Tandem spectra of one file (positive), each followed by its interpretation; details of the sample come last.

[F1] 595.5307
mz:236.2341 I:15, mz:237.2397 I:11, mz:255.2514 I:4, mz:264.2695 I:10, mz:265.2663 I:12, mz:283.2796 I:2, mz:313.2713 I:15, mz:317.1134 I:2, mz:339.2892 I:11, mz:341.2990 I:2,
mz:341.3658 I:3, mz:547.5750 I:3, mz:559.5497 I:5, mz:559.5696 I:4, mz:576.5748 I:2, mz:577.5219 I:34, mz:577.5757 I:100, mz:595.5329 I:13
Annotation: Ion formula probably C37H71O5+. Some main peaks are unassigned, so the spectrum may be mixed. Eluted at 8.0 min.

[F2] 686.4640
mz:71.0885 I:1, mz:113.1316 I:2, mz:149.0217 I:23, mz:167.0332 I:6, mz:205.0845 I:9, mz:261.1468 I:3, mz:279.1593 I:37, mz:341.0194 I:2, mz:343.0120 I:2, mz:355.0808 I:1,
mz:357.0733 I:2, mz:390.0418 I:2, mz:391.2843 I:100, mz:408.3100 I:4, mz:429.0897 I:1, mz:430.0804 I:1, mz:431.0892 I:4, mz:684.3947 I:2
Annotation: Ion formula probably C40H64NO8+. Another ion of the same compound would help confirm this. Confidence 0.74. Eluted at 8.6 min.
Annotated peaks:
  167.0332 C8H7O4+
  205.0845 C12H13O3+
  279.1593 C16H23O4+
  391.2843 C24H39O4+

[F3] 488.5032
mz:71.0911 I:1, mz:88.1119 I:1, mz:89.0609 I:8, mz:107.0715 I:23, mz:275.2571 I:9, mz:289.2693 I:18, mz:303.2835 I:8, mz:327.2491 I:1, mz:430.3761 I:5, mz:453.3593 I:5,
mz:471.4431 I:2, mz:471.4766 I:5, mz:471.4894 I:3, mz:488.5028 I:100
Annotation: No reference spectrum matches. No formula scored well. Neutral losses: NH3 to 471.4766. By mass alone: 89.0609 C4H9O2+. Eluted at 8.1 min.

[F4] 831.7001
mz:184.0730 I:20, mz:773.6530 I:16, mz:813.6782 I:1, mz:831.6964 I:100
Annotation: Probably SM 42:1;O3, C47H95N2O7P, as [M+H]+. This scan alone may not settle the call. Confidence 0.73. Eluted at 7.6 min.
Annotated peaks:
  184.0730 C5H15NO4P+
  773.6530 C44H90N2O6P+
  831.6964 precursor

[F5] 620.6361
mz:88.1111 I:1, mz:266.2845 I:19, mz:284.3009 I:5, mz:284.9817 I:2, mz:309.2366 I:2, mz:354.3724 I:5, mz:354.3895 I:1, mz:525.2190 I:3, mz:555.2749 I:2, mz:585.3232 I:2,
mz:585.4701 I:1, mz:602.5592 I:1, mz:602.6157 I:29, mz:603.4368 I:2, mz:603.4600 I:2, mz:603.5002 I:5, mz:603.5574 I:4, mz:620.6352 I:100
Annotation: Ion formula probably C41H82NO2+. Another ion of the same compound would help confirm this. Eluted at 8.9 min.

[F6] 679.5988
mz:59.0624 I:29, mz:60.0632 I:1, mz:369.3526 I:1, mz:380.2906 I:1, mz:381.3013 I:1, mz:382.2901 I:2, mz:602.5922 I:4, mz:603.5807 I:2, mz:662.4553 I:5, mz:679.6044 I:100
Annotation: Composition C41H79N2O5+; not identified further. Another ion of the same compound would help confirm this. Eluted at 8.1 min.

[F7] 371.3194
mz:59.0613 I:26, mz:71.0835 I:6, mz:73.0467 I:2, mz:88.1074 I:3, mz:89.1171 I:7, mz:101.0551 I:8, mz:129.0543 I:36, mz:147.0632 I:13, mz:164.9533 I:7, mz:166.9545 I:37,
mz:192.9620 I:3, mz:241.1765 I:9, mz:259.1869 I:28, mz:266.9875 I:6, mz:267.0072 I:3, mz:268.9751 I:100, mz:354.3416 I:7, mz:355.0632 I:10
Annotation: Ion formula probably C22H43O4+. The call may need more than this one scan. Eluted at 8.8 min.

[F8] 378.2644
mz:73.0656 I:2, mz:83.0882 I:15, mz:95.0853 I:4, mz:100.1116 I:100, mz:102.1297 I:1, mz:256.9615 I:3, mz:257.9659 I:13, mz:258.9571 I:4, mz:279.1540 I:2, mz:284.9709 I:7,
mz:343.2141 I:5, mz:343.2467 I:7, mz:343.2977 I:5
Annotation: Likely formula C22H35NO4 ([M+H]+, ion C22H36NO4+). Confidence 0.82. Eluted at 8.9 min.
Candidates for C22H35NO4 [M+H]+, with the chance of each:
  CCCCCCCCOC(=O)c1ccccc1C(=O)OCCN(CC)CC 16%
  other 84%
Annotated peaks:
  100.1116 C6H14N+

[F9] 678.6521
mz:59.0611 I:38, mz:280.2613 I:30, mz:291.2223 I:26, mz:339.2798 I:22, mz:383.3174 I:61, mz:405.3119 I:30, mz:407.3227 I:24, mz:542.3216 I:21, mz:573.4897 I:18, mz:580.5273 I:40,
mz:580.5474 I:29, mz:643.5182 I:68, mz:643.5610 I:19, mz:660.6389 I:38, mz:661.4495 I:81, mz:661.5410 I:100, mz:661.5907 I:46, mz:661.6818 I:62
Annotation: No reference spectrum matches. No formula scored well. Neutral losses: H2O to 660.6389. By mass alone: 59.0611 C2H7N2+. Eluted at 8.2 min.

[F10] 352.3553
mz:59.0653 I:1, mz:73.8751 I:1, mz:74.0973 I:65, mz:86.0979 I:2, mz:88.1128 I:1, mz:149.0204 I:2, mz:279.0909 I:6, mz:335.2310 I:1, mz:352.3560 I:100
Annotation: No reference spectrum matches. Tentative formulas, best first: C23H46NO+, score 0.40. By mass alone: 74.0973 C4H12N+. Eluted at 8.9 min.

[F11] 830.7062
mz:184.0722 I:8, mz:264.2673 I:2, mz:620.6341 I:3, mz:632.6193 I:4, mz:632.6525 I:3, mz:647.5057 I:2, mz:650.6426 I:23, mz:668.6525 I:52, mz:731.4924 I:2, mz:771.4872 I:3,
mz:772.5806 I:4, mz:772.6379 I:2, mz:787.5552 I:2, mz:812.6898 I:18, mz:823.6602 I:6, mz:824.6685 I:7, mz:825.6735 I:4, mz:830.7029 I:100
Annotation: Likely formula C48H95NO9 ([M+H]+, ion C48H96NO9+). Likely class: Sphingolipids. Confidence 0.87. Eluted at 8.2 min.
Annotated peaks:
  620.6341 C41H82NO2+
  647.5057 C36H71O9+
  650.6426 C42H84NO3+
  668.6525 C42H86NO4+
  830.7029 precursor

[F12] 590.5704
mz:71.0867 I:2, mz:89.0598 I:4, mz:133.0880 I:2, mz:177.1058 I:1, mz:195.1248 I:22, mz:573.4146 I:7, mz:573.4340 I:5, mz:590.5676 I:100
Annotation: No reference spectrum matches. No formula scored well. By mass alone: 89.0598 C4H9O2+, 71.0867 C5H11+. Eluted at 7.8 min.

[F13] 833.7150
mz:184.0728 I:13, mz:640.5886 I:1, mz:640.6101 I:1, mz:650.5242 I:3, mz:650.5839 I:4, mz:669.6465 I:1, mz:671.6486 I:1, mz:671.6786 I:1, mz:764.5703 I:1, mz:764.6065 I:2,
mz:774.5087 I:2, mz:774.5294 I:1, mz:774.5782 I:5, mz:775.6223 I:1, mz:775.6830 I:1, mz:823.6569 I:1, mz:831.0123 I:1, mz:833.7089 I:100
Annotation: Likely formula C47H97N2O7P ([M+H]+, ion C47H98N2O7P+). Confidence 0.86. Eluted at 8.2 min.
Annotated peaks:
  184.0728 C5H15NO4P+
  650.5839 C37H81NO5P+
  833.7089 precursor

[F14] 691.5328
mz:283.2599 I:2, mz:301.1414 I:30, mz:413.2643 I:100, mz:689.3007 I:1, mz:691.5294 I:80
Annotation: Ion formula probably C43H72NaO5+. Eluted at 7.8 min.
Annotated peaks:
  413.2643 C24H38NaO4+
  691.5294 precursor

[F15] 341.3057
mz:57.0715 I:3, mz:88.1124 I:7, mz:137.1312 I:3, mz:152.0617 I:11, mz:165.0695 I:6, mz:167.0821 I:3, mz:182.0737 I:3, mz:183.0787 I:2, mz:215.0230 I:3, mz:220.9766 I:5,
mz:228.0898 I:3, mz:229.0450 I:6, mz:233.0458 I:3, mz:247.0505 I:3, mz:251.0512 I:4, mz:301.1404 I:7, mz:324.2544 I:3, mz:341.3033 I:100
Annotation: Ion formula probably C21H41O3+. The call may need more than this one scan. Eluted at 8.9 min.

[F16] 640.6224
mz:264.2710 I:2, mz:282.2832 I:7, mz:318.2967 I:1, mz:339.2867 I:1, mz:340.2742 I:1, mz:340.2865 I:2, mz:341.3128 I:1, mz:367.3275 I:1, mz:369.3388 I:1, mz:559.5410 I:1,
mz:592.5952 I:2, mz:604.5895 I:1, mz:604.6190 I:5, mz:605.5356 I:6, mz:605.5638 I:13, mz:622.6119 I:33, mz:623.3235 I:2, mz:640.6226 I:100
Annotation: Likely formula C40H81NO4 ([M+H]+, ion C40H82NO4+). Confidence 0.76. Eluted at 8.3 min.
Annotated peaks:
  339.2867 C21H39O3+
  340.2865 C20H38NO3+
  369.3388 C23H45O3+
  622.6119 C40H80NO3+
  640.6226 precursor

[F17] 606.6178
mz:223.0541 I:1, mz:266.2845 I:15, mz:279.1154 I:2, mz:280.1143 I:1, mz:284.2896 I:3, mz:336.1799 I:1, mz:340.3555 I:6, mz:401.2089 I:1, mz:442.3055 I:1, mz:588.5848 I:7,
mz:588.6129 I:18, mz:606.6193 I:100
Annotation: Composition C40H80NO2+; not identified further. Likely class: Sphingolipids. Confidence 1.00. Eluted at 8.7 min.
Candidates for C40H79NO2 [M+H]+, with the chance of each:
  N-[(E,2S,3R)-3-hydroxyoctadec-4-en-2-yl]docosanamide, CCCCCCCCCCCCCC=CC(O)C(C)NC(=O)CCCCCCCCCCCCCCCCCCCCC 43%
  CCCCCCCCCCCCCC=CC(O)CCNC(=O)CCCCCCCCCCCCCCCCCCCCC (in silico) 3%
  CCCCCCCCCCCCCC=CCC(CO)NC(=O)CCCCCCCCCCCCCCCCCCCCC (in silico) 3%
  other 51%
Annotated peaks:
  266.2845 C18H36N+
  340.3555 C22H46NO+
  606.6193 precursor

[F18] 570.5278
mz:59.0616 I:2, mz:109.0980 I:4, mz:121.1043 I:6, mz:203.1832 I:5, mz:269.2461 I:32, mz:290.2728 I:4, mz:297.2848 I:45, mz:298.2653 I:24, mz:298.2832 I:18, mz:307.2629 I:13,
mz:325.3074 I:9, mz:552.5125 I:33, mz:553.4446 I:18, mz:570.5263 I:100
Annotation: Ion formula probably C38H68NO2+. Confidence 0.52. Eluted at 8.9 min.
Annotated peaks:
  269.2461 C17H33O2+
  307.2629 C20H35O2+
  325.3074 C21H41O2+
  552.5125 C38H66NO+
  570.5263 precursor

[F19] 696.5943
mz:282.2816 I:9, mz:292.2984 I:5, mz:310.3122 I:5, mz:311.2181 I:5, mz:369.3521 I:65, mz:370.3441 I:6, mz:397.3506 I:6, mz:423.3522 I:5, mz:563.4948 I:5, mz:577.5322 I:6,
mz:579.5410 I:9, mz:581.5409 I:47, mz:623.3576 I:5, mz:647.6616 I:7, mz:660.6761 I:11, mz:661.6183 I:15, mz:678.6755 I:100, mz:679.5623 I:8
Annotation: Ion formula probably C45H78NO4+. Eluted at 9.1 min.

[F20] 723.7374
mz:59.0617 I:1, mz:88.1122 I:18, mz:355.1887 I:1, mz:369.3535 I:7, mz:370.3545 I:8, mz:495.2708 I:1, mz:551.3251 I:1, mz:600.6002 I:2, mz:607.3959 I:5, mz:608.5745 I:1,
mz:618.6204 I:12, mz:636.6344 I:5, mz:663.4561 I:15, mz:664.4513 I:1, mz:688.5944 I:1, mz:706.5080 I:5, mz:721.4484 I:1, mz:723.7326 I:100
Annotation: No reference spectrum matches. No formula scored well. By mass alone: 88.1122 C5H14N+, 59.0617 C2H7N2+. Eluted at 8.8 min.

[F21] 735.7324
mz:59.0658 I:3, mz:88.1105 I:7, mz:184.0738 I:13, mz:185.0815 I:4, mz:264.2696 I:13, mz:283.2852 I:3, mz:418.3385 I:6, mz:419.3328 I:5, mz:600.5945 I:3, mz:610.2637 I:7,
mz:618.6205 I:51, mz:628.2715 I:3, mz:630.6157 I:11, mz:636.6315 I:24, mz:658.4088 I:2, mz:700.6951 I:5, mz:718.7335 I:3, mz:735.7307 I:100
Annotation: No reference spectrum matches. Tentative formulas, best first: C47H95N2O3+, score 0.09. Eluted at 8.7 min.

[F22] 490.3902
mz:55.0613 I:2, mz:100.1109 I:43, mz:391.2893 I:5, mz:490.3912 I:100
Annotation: Likely formula C30H51NO4 ([M+H]+, ion C30H52NO4+). Confidence 0.87. Eluted at 8.8 min.
Annotated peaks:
  100.1109 C6H14N+
  490.3912 precursor

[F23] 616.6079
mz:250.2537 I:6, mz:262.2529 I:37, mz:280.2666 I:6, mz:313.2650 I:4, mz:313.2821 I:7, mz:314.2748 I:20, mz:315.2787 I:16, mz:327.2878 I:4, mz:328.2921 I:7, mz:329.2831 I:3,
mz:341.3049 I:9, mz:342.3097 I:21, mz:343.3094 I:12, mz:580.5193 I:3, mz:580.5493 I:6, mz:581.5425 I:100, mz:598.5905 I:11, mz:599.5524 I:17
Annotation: Composition C41H78NO2+; not identified further. This scan alone may not settle the call. Eluted at 8.4 min.

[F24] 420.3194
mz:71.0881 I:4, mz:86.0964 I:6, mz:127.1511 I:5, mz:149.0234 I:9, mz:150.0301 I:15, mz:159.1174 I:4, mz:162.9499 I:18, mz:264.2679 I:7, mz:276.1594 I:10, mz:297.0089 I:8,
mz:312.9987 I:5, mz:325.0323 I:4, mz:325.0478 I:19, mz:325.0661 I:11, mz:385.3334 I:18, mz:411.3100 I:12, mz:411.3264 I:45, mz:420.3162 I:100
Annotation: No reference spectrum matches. No formula scored well. By mass alone: 159.1174 C12H15+, 86.0964 C5H12N+. Eluted at 8.2 min.

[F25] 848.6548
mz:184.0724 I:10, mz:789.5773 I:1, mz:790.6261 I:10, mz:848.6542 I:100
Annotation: Likely formula C50H90NO7P ([M+H]+, ion C50H91NO7P+). Confidence 0.83. Eluted at 8.0 min.
Annotated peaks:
  184.0724 C5H15NO4P+
  789.5773 C47H82O7P+
  848.6542 precursor

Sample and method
Sample origin: Homo sapiens
Study design: Serum from people with fatty liver disease (NAFLD/NASH) was collected at baseline and after 1 and 12 months of subcutaneous leptin treatment. The study asks how the serum metabolome changes during leptin administration.
Treatment: subcutaneous leptin
Method: positive mode QTOF
Material: serum
Clinical group: fatty liver disease (NAFLD)
Time: baseline
Study: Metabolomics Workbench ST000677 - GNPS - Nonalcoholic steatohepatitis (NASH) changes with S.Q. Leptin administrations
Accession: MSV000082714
